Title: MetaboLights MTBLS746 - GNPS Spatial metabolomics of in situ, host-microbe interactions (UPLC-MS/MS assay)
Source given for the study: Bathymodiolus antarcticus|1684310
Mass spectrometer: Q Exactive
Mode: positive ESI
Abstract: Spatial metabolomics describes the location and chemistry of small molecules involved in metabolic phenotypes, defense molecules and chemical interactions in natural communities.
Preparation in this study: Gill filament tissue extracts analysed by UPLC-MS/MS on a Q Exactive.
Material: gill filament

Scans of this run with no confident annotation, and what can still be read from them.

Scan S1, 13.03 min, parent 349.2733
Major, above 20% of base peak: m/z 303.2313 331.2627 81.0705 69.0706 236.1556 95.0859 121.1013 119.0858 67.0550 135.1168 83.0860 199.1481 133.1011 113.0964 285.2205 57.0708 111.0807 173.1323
The ion is C22H37O3+.
Fragment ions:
  57.0708: C4H9+
  67.0550: C5H7+
  69.0706: C5H9+
  81.0705: C6H9+
  83.0860: C6H11+
  95.0859: C7H11+
  111.0807: C7H11O+
  113.0964: C7H13O+
  119.0858: C9H11+
  133.1011: C10H13+
  135.1168: C10H15+
  173.1323: C13H17+

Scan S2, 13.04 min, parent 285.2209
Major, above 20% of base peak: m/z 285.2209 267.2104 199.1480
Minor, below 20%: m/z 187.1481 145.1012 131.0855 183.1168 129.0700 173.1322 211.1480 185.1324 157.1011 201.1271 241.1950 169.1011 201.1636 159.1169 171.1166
The ion is C20H29O+.
Fragment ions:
  129.0700: C10H9+
  131.0855: C10H11+
  145.1012: C11H13+
  157.1011: C12H13+
  159.1169: C12H15+
  169.1011: C13H13+
  171.1166: C13H15+
  173.1322: C13H17+
  183.1168: C14H15+
  185.1324: C14H17+
  187.1481: C14H19+
  199.1480: C15H19+
  201.1271: C14H17O+
  201.1636: C15H21+
  211.1480: C16H19+
  241.1950: C18H25+
  285.2209: C20H29O+ (precursor)

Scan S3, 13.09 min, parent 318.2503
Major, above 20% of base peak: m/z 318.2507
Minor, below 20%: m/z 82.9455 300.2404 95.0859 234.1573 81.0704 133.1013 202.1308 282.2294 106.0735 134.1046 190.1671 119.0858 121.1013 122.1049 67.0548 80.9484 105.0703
The ion is C21H33O2+. The selected precursor is its M+1 isotope peak.

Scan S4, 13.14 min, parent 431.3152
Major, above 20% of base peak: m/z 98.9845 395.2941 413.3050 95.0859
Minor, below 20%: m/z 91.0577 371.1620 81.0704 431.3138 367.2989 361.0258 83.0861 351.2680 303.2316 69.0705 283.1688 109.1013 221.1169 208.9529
The ion is C27H43O4+.

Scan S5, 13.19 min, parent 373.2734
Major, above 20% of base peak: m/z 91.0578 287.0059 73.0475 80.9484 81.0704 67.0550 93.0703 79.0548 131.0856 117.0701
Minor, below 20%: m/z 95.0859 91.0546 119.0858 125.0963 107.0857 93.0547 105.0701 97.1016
The ion is C24H37O3+.
Fragment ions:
  67.0550: C5H7+
  79.0548: C6H7+
  81.0704: C6H9+
  91.0546: C7H7+
  93.0547: C3H9O3+
  93.0703: C7H9+
  95.0859: C7H11+
  97.1016: C7H13+
  105.0701: C8H9+
  107.0857: C8H11+
  117.0701: C9H9+
  119.0858: C9H11+
  125.0963: C8H13O+
  131.0856: C10H11+

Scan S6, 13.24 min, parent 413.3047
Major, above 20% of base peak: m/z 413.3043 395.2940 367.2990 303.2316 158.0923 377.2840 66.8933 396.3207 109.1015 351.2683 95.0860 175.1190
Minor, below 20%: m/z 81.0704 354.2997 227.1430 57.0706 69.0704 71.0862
The ion is C27H41O3+.
Fragment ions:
  57.0706: C4H9+
  69.0704: C5H9+
  71.0862: C5H11+
  81.0704: C6H9+
  95.0860: C7H11+
  109.1015: C8H13+
  227.1430: C16H19O+
  351.2683: C25H35O+
  377.2840: C27H37O+
  413.3043: C27H41O3+ (precursor)

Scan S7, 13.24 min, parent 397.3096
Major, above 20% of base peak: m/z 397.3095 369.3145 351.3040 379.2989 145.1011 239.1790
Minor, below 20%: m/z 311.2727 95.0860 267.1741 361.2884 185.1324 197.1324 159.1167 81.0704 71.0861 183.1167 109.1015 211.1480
The ion is C27H41O2+.

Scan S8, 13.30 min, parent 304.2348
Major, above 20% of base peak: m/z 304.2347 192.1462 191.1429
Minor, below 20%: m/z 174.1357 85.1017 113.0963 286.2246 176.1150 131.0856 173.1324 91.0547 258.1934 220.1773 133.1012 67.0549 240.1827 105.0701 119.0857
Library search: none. Formula: undetermined. Losses from the precursor: H2O to 286.2246, C2H6O to 258.1934. Low-mass fragments fit 174.1357 C6H16N5O+, 113.0963 C7H13O+, 91.0547 C7H7+, 85.1017 C6H13+, 67.0549 C5H7+.

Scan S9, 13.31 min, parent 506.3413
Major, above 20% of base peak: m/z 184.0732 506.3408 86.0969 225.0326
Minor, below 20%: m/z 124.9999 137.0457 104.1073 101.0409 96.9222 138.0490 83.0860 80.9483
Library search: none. Formula: undetermined. Low-mass fragments fit 137.0457 C5H5N4O+, 104.1073 C5H14NO+, 86.0969 C5H12N+.

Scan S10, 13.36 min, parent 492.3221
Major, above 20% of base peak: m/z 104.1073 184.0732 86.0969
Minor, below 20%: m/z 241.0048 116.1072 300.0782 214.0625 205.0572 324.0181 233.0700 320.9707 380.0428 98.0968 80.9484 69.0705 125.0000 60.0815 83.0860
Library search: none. Formula: undetermined. Low-mass fragments fit 116.1072 C6H14NO+, 104.1073 C5H14NO+, 86.0969 C5H12N+.

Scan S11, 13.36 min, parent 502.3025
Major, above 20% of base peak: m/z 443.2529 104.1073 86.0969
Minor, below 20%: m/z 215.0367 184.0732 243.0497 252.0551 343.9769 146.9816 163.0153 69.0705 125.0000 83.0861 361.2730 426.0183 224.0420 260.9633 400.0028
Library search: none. Formula: undetermined. Low-mass fragments fit 104.1073 C5H14NO+, 86.0969 C5H12N+, 69.0705 C5H9+.

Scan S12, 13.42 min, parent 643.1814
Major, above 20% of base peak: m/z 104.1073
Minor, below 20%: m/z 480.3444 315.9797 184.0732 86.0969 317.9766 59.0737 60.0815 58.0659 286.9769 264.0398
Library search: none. Formula: undetermined. Low-mass fragments fit 104.1073 C5H14NO+, 86.0969 C5H12N+.

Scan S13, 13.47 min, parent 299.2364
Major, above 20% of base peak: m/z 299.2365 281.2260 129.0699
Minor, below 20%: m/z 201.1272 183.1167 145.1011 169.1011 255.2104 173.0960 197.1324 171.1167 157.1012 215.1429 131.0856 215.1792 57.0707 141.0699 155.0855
The ion is C21H31O+.
Fragment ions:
  57.0707: C4H9+
  129.0699: C10H9+
  131.0856: C10H11+
  141.0699: C11H9+
  145.1011: C11H13+
  155.0855: C12H11+
  157.1012: C12H13+
  169.1011: C13H13+
  171.1167: C13H15+
  173.0960: C12H13O+
  183.1167: C14H15+
  197.1324: C15H17+
  201.1272: C14H17O+
  215.1429: C15H19O+
  215.1792: C16H23+
  255.2104: C19H27+
  299.2365: C21H31O+ (precursor)

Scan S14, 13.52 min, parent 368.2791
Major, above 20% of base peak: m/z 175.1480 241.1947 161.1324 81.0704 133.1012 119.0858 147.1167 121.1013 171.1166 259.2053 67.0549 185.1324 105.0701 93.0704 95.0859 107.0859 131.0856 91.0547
A weak lead: MG 18:4, C21H34O4, [M+NH4]+.
Fragment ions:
  67.0549: C5H7+
  81.0704: C6H9+
  91.0547: C7H7+
  93.0704: C7H9+
  95.0859: C7H11+
  105.0701: C8H9+
  107.0859: C8H11+
  119.0858: C9H11+
  131.0856: C10H11+
  133.1012: C10H13+
  147.1167: C11H15+
  161.1324: C12H17+
  171.1166: C13H15+
  175.1480: C13H19+
  185.1324: C14H17+
  241.1947: C18H25+
  259.2053: C18H27O+

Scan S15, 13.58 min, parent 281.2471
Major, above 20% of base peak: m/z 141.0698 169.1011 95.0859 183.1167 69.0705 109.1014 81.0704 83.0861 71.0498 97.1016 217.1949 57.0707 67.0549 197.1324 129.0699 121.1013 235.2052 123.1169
The ion is C18H33O2+.
Fragment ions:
  57.0707: C4H9+
  67.0549: C5H7+
  69.0705: C5H9+
  71.0498: C4H7O+
  81.0704: C6H9+
  83.0861: C6H11+
  95.0859: C7H11+
  97.1016: C7H13+
  109.1014: C8H13+
  123.1169: C9H15+
  217.1949: C16H25+

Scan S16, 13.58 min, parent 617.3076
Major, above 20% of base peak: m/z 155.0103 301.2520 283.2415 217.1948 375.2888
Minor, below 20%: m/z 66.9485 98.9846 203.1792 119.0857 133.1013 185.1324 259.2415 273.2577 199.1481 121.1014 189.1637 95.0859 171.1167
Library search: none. Formula: undetermined. Low-mass fragments fit 171.1167 C13H15+, 133.1013 C10H13+, 119.0857 C9H11+, 95.0859 C7H11+.

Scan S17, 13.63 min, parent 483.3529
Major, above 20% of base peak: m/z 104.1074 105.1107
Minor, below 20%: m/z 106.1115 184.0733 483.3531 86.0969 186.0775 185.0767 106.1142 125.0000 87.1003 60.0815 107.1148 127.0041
Best ion formula, uncertain: C24H51O9+. The call may need more than this one scan. Some main peaks are unassigned, so the spectrum may be mixed.

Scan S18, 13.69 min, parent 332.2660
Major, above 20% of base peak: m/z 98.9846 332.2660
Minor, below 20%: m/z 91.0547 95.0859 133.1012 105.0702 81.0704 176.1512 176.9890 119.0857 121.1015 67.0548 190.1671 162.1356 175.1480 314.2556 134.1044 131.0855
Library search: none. Formula: undetermined. Low-mass fragments fit 131.0855 C10H11+, 119.0857 C9H11+, 105.0702 C8H9+, 95.0859 C7H11+, 91.0547 C7H7+, 81.0704 C6H9+, 67.0548 C5H7+.

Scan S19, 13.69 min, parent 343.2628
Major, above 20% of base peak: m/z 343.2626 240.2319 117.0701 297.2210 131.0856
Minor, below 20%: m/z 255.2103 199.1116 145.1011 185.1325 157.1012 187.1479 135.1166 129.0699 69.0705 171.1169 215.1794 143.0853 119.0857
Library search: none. Formula: undetermined. Losses from the precursor: C2H6O to 297.2210. Low-mass fragments fit 171.1169 C13H15+, 157.1012 C12H13+, 145.1011 C11H13+, 135.1166 C10H15+, 131.0856 C10H11+, 129.0699 C10H9+, 119.0857 C9H11+, 117.0701 C9H9+, 69.0705 C5H9+.

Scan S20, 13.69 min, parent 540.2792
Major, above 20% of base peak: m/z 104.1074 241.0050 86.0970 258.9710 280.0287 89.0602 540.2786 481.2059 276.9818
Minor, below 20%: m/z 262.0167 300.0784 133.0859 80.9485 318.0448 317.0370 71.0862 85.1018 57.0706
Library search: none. Formula: undetermined. Low-mass fragments fit 133.0859 C6H13O3+, 104.1074 C5H14NO+, 89.0602 C4H9O2+, 86.0970 C5H12N+, 85.1018 C6H13+, 71.0862 C5H11+.

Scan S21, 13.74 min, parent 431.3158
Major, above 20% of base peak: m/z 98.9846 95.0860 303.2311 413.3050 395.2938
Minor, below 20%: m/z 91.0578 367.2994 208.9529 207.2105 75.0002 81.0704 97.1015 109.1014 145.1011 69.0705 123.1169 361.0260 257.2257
The ion is C27H43O4+.

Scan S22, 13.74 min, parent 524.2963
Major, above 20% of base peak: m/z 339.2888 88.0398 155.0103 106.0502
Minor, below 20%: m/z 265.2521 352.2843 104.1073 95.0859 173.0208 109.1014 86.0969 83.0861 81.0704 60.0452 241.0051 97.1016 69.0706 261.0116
The ion is C24H47NO9P+.

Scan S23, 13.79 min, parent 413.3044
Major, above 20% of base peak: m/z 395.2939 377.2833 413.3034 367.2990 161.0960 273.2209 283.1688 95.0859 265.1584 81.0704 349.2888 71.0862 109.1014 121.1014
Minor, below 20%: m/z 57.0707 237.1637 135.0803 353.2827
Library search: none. Formula: undetermined. Losses from the precursor: CH2O2 to 367.2990, CH2O2 + H2O to 349.2888. Low-mass fragments fit 161.0960 C11H13O+, 135.0803 C9H11O+, 109.1014 C8H13+, 95.0859 C7H11+, 81.0704 C6H9+, 71.0862 C5H11+.

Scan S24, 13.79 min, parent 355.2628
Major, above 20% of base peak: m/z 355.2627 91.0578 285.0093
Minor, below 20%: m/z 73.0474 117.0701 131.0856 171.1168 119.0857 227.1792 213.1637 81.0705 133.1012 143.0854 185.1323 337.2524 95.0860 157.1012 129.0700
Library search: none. Formula: undetermined. Losses from the precursor: H2O to 337.2524. Low-mass fragments fit 171.1168 C13H15+, 157.1012 C12H13+, 143.0854 C11H11+, 133.1012 C10H13+, 131.0856 C10H11+, 129.0700 C10H9+, 119.0857 C9H11+, 117.0701 C9H9+, 95.0860 C7H11+, 81.0705 C6H9+.

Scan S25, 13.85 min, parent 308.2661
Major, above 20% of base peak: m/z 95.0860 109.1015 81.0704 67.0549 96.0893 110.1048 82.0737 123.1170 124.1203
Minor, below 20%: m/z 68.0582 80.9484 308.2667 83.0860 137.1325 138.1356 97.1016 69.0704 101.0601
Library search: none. Formula: undetermined. Low-mass fragments fit 101.0601 C5H9O2+, 97.1016 C7H13+, 95.0860 C7H11+, 83.0860 C6H11+, 81.0704 C6H9+, 69.0704 C5H9+, 67.0549 C5H7+.
